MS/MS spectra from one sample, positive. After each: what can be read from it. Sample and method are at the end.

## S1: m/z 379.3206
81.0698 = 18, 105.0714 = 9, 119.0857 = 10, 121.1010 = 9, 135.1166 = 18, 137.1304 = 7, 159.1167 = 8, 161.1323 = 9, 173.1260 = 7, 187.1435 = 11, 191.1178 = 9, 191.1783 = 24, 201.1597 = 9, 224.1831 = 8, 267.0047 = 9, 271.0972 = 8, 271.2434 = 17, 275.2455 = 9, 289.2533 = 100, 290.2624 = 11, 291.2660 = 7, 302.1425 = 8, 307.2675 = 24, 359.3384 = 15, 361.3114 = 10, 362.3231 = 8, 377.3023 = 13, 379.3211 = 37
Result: Composition C24H43O3+; not identified further. Observed at 8.0 min.

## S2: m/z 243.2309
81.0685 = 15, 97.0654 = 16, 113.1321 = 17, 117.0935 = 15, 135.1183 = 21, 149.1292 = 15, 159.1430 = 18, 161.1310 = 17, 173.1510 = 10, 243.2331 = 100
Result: Tentative composition C15H31O2+. This scan alone may not settle the call. Observed at 8.0 min.

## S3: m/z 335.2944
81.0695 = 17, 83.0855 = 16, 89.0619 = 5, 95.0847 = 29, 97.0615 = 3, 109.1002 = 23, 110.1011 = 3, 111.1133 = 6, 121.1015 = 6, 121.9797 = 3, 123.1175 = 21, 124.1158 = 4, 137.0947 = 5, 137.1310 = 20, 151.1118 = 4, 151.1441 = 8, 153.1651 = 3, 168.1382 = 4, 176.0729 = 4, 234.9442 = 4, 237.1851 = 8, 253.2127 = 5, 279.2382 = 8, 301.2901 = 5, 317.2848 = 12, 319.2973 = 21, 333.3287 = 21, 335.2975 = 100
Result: By mass alone: 151.1118 C10H15O+, 83.0855 C6H11+, 81.0695 C6H9+. Observed at 8.0 min.

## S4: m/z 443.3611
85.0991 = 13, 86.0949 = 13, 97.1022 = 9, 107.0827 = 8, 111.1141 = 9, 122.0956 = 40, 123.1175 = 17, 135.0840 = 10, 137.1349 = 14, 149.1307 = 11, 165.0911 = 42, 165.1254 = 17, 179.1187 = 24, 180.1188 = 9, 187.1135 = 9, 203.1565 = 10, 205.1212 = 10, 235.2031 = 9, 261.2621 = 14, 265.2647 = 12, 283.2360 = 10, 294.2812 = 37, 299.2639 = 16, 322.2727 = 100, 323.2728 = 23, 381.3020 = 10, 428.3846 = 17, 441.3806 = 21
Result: By mass alone: 122.0956 C8H12N+. Observed at 7.7 min.

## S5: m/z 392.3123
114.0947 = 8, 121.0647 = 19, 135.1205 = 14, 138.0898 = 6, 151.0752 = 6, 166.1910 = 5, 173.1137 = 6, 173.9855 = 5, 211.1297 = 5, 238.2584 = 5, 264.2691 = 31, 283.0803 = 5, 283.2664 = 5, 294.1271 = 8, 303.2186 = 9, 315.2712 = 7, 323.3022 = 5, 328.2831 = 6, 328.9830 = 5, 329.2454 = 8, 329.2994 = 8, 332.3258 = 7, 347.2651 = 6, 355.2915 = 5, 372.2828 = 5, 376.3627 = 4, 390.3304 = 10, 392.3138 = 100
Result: Composition C22H43NNaO3+; not identified further. Another ion of the same compound would help confirm this. Observed at 7.6 min.

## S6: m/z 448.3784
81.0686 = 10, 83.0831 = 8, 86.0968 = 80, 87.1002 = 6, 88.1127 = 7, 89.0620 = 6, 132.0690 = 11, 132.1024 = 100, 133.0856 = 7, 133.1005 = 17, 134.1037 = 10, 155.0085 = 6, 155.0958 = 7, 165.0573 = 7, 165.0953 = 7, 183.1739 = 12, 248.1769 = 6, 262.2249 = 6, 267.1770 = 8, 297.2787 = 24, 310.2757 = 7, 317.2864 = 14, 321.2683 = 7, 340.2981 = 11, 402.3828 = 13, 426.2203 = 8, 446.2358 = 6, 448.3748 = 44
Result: Likely formula C28H49NO3 ([M+H]+, ion C28H50NO3+). Likely class: Carboxylic acids and derivatives. Estimated probability 0.89. Observed at 8.0 min.
Assigned peaks: 448.3748: C28H50NO3+ precursor; 297.2787: C19H37O2+ (loss of C9H13NO); 183.1739: C12H23O+; 133.1005: C10H13+; 132.1024: C6H14NO2+; 88.1127: C5H14N+; 86.0968: C5H12N+

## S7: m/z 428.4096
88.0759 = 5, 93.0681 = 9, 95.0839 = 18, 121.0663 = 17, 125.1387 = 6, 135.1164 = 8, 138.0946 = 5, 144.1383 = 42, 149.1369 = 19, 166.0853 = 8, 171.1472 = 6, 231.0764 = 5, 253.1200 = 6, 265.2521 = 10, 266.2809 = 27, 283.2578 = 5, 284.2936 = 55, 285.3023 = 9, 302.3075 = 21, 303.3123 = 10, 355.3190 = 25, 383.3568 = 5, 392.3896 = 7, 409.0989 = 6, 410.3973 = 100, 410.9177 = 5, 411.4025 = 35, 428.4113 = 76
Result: Neutral losses: H2O to 410.3973. Formula candidates: C26H54NO3+ 0.94. The first would be C26H53NO3 as [M+H]+. Assuming C26H54NO3+: peaks explained: 410.3973 C26H52NO2+, 355.3190 C22H43O3+, 284.2936 C18H38NO+, 144.1383 C8H18NO+, 135.1164 C10H15+, 88.0759 C4H10NO+. Observed at 8.0 min.

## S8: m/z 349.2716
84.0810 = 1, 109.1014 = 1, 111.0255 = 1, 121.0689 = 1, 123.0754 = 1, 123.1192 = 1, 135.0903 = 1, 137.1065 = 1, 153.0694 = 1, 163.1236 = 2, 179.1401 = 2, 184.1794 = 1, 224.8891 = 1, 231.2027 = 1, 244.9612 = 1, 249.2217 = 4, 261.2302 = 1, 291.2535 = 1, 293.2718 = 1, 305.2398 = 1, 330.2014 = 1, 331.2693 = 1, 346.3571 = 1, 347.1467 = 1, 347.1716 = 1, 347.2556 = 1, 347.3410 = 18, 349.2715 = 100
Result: Composition C20H38NaO3+; not identified further. Another ion of the same compound would help confirm this. Observed at 7.8 min.

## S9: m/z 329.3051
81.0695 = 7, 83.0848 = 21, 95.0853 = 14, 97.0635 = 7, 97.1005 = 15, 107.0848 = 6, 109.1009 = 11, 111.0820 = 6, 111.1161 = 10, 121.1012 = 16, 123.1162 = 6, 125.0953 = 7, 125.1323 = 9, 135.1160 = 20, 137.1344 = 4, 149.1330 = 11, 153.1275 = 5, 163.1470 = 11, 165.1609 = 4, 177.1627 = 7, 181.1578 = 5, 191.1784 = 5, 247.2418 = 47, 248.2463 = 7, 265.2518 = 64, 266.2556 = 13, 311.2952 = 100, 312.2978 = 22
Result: Likely formula C20H40O3 ([M+H]+, ion C20H41O3+). Likely class: Fatty Acyls. Estimated probability 0.99. Observed at 7.7 min.
Chance of each structure for C20H40O3 [M+H]+: 9% ethyl 12-hydroxyoctadecanoate, CCCCCCC(O)CCCCCCCCCCC(=O)OCC; 7% ethyl 10-hydroxyoctadecanoate, CCCCCCCCC(O)CCCCCCCCC(=O)OCC; 6% ethyl 9-hydroxyoctadecanoate, CCCCCCCCCC(O)CCCCCCCC(=O)OCC; 78% something else
Assigned peaks: 265.2518: C18H33O+ (loss of C2H8O2); 247.2418: C18H31+ (loss of C2H10O3); 177.1627: C13H21+ (loss of C7H20O3); 163.1470: C12H19+ (loss of C8H22O3); 153.1275: C10H17O+ (loss of C10H24O2); 149.1330: C11H17+ (loss of C9H24O3); 135.1160: C10H15+ (loss of C10H26O3); 125.1323: C9H17+; 125.0953: C8H13O+; 123.1162: C9H15+; 121.1012: C9H13+; 111.1161: C8H15+; 109.1009: C8H13+; 107.0848: C8H11+; 97.1005: C7H13+; 95.0853: C7H11+; 83.0848: C6H11+; 81.0695: C6H9+

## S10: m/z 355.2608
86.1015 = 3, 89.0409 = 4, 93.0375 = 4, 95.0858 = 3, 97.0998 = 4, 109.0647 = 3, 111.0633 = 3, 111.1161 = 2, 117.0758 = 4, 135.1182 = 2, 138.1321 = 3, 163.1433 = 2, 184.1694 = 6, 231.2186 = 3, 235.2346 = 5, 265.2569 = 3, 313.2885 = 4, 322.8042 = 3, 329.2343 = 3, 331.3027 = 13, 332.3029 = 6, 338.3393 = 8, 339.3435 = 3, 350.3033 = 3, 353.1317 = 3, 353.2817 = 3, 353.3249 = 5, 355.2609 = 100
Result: Composition C22H36NaO2+; not identified further. Another ion of the same compound would help confirm this. Observed at 7.8 min.

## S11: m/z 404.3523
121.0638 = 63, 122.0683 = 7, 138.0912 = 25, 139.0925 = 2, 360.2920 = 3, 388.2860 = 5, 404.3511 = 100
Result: Likely formula C26H45NO2 ([M+H]+, ion C26H46NO2+). This scan alone may not settle the call. Estimated probability 0.85. Observed at 7.9 min.
Chance of each structure for C26H45NO2 [M+H]+: 8% C18 0 N-Acyl Tyramine, CCCCCCCCCCCCCCCCCC(=O)NCCc1ccc(O)cc1 (in silico); 4% CCCCCCCCCCCCCCCCCC(=O)NCCc1cccc(O)c1 (in silico); 3% N-[(4-methoxyphenyl)methyl]octadecanamide, CCCCCCCCCCCCCCCCCC(=O)NCc1ccc(OC)cc1; 85% something else
Assigned peaks: 404.3511: C26H46NO2+ precursor; 138.0912: C8H12NO+; 121.0638: C8H9O+

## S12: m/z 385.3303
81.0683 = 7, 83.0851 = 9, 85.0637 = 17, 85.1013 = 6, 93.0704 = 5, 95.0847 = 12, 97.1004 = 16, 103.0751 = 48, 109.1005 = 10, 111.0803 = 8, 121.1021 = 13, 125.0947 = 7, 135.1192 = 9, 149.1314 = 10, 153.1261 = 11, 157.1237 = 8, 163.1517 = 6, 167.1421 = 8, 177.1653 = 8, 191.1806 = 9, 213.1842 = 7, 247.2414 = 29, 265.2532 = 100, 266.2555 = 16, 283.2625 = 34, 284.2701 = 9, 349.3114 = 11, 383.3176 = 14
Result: By mass alone: 111.0803 C7H11O+, 109.1005 C8H13+, 103.0751 C5H11O2+, 97.1004 C7H13+, 85.1013 C6H13+, 83.0851 C6H11+. Observed at 8.1 min.

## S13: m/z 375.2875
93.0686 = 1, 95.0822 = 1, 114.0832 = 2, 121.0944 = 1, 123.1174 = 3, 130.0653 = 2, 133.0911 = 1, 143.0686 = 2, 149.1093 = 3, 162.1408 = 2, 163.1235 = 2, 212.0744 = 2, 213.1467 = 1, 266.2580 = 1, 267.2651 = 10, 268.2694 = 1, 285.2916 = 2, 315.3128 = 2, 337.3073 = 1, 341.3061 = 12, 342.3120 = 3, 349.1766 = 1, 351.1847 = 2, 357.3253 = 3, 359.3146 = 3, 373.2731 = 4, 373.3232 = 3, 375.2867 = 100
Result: Tentative composition C22H40NaO3+. Another ion of the same compound would help confirm this. Observed at 7.8 min.

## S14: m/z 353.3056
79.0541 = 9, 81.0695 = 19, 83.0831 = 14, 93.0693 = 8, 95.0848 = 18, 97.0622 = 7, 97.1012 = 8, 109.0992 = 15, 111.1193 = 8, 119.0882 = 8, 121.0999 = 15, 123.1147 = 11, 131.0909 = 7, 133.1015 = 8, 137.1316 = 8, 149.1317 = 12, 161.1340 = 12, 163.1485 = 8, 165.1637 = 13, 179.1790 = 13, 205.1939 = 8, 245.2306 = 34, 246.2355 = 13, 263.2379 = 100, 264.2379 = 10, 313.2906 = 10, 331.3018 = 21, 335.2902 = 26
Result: Tentative composition C22H41O3+. Observed at 7.8 min.

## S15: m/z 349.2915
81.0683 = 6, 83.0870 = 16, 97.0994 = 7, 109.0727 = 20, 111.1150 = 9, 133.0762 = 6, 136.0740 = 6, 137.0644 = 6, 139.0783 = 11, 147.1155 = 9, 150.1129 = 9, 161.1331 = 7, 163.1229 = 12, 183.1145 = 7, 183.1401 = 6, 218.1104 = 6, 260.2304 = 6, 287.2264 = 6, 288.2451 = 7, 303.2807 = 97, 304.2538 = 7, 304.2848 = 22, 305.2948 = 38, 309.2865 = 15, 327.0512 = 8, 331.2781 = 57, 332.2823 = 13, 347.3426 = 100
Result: Unassigned. Observed at 8.0 min.

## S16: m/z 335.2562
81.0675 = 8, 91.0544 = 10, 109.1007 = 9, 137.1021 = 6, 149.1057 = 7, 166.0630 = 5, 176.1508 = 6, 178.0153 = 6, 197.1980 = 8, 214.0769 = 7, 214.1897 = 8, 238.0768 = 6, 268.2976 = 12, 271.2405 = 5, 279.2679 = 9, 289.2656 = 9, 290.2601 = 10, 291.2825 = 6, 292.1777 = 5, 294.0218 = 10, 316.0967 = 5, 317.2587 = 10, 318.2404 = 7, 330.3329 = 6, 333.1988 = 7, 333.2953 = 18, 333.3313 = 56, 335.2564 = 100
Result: Tentative composition C19H36NaO3+. Another ion of the same compound would help confirm this. Observed at 7.6 min.

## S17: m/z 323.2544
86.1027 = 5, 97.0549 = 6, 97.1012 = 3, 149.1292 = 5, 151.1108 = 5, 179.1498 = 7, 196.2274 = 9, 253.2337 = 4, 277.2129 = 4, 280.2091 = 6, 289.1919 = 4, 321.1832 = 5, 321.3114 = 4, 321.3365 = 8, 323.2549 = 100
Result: Composition C18H36NaO3+; not identified further. Another ion of the same compound would help confirm this. Observed at 7.6 min.

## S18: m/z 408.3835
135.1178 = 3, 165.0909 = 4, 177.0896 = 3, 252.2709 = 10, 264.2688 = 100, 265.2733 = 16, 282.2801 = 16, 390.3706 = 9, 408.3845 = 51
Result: Composition C26H50NO2+; not identified further. This scan alone may not settle the call. Estimated probability 0.90. Observed at 7.9 min.
Assigned peaks: 408.3845: C26H50NO2+ precursor; 264.2688: C18H34N+ (loss of C8H16O2)

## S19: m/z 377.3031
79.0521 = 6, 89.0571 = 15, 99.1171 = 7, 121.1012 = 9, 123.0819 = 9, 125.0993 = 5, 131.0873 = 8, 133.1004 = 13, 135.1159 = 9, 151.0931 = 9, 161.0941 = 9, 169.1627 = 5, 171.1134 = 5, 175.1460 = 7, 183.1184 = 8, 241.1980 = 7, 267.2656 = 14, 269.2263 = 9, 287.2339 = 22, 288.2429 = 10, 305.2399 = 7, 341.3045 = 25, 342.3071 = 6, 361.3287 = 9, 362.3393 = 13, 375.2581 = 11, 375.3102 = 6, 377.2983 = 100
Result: By mass alone: 133.1004 C10H13+, 121.1012 C9H13+. Observed at 7.8 min.

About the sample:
Source: Homo sapiens
Mass spectrometer: maXis
Study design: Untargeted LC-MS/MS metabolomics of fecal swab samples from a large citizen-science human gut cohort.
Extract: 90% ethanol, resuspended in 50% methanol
Clinical group: unhealthy (not otherwise specified)
Material: feces
Data set: AmericanGut3K dataset
Tags: Fecal
